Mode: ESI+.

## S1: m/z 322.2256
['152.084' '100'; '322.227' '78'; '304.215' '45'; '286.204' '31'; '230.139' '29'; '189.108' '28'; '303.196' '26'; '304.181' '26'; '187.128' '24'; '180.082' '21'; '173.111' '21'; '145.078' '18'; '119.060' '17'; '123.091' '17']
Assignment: Neutral losses: H2O to 304.215, 2 H2O to 286.204. Low-mass fragments fit 119.060 C7H7N2+. Candidate ion formulas, none certain: C14H33N3O3P+, score 0.12. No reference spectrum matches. Retention 3.3 min.

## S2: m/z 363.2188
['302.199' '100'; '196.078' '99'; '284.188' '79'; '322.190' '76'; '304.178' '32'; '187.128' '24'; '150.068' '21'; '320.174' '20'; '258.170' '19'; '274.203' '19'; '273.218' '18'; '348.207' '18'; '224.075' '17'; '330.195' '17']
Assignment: No confident formula. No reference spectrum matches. Retention 3.4 min.

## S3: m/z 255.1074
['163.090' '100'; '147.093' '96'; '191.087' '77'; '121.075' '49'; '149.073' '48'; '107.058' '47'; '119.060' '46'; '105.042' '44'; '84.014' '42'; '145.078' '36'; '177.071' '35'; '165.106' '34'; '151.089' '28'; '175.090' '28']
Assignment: Low-mass fragments fit 121.075 C7H9N2+, 119.060 C7H7N2+. No confident formula. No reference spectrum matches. Retention 3.4 min.

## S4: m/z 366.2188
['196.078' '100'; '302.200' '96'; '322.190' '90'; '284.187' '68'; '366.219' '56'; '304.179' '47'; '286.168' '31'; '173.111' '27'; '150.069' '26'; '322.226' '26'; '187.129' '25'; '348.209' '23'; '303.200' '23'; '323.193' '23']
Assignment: No confident formula. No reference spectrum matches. Retention 3.4 min.

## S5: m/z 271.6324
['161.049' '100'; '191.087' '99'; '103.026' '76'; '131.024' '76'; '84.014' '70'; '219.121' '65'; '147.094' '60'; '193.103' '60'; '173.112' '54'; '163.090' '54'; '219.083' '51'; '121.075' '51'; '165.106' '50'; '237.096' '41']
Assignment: No confident formula. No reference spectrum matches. Retention 3.4 min.

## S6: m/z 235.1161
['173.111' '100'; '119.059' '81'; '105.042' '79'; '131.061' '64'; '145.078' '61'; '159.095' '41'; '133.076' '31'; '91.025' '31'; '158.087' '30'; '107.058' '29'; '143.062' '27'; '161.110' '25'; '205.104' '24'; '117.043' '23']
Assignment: Neutral losses: CH2O to 205.104. No confident formula. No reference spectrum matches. Retention 3.4 min.

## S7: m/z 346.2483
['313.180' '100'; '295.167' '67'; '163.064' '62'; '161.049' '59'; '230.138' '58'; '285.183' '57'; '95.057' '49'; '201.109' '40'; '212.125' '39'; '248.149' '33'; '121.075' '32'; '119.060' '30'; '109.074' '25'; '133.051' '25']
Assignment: Low-mass fragments fit 119.060 C7H7N2+. No confident formula. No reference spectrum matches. Retention 3.4 min.

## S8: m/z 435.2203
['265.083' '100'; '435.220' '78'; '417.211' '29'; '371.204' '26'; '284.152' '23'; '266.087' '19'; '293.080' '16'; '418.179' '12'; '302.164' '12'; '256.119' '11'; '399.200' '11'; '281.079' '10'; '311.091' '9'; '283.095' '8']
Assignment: Neutral losses: 2 H2O to 399.200, CH2O2 + H2O to 371.204. No confident formula. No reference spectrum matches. Retention 3.5 min.

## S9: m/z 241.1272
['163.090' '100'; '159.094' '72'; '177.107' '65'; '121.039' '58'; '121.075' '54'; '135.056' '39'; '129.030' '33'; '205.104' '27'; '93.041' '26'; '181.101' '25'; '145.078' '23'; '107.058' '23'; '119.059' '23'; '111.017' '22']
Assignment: No confident formula. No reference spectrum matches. Retention 3.5 min.

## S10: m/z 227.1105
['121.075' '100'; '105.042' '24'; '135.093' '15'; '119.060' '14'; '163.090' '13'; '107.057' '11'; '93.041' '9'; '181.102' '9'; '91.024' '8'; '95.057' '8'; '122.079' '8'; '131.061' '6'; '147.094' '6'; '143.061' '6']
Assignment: No confident formula. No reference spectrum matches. Retention 3.5 min.

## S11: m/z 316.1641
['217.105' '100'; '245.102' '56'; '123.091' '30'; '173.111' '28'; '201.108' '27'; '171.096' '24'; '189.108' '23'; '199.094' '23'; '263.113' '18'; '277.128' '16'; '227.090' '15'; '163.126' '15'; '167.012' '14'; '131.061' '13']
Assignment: Low-mass fragments fit 123.091 C7H11N2+. No confident formula. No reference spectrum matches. Retention 3.5 min.

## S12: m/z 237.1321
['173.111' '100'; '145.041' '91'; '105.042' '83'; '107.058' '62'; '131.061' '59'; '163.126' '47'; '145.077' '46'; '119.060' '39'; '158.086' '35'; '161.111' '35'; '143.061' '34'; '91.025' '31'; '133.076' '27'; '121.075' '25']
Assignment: Low-mass fragments fit 121.075 C7H9N2+, 119.060 C7H7N2+. No confident formula. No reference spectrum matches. Retention 3.5 min.

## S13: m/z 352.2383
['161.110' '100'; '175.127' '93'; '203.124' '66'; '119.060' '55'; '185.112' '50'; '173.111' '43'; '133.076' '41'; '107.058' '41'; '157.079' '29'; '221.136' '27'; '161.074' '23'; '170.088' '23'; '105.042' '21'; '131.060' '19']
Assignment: Low-mass fragments fit 119.060 C7H7N2+. No confident formula. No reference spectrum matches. Retention 3.5 min.

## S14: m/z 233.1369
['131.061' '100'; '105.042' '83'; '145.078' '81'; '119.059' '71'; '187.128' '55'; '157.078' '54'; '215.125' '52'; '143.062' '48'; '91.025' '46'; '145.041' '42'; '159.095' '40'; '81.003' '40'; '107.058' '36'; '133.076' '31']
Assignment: Neutral losses: H2O to 215.125. No confident formula. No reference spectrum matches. Retention 3.6 min.

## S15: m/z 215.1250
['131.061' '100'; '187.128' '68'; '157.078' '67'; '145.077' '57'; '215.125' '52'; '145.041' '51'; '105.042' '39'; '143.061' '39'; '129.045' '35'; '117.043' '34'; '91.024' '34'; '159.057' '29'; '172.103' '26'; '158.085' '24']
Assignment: No confident formula. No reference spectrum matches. Retention 3.6 min.

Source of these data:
Study organism: Several mushrooms species
Instrument: impact HD
Sample metadata: setting: wild collected, mushroom festival, rural; extract: methanol; material: mushroom fruiting body tissue
Dataset: Mount Pisgah Mushrooms 2019 Samples
